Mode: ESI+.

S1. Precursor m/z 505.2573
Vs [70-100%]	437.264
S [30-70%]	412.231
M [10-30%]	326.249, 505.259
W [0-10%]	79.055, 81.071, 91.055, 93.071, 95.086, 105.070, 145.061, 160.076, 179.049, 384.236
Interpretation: Low-mass fragments fit 145.061 C5H9N2O3+, 95.086 C7H11+, 93.071 C7H9+, 91.055 C7H7+, 81.071 C6H9+. Retention time: 9.1 min.

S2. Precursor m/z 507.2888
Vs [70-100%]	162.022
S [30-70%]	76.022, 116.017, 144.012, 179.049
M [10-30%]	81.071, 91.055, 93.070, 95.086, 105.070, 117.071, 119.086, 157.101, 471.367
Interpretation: Formula candidates: C27H43N2O5S+ (96% of fragment height). Low-mass fragments fit 157.101 C12H13+, 119.086 C9H11+, 117.071 C9H9+, 105.070 C8H9+, 95.086 C7H11+, 93.070 C7H9+, 91.055 C7H7+, 81.071 C6H9+. Retention time: 9.1 min.

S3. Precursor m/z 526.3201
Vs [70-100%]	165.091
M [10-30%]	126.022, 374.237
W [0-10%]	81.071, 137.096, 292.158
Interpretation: C28H48NO6S+; most likely C28H47NO6S as [M+H]+. No structure assigned. Class: Prenol lipids. Retention time: 9.4 min.
Candidates for C28H47NO6S [M+H]+, with the chance of each: 17% Cc1c(C)c2c(c(C)c1O)CCC(C)(CCCC(C)CCCC(C)CCC(=O)NCCS(=O)(=O)O)O2 (in silico); 83% something else
Assigned peaks: 374.237 C19H36NO4S+; 165.091 C10H13O2+; 126.022 C2H8NO3S+; 81.071 C6H9+

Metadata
Sample origin: Mus musculus
Acquired on: Q Exactive
Study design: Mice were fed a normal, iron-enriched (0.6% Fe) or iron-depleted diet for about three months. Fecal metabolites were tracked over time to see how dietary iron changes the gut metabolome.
This injection: method: C18 reverse phase, positive ESI, Q Exactive; extract: methanol-water (4:1); health: healthy; material: feces
Project: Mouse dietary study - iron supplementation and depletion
Keywords: Dietary study, iron, metals
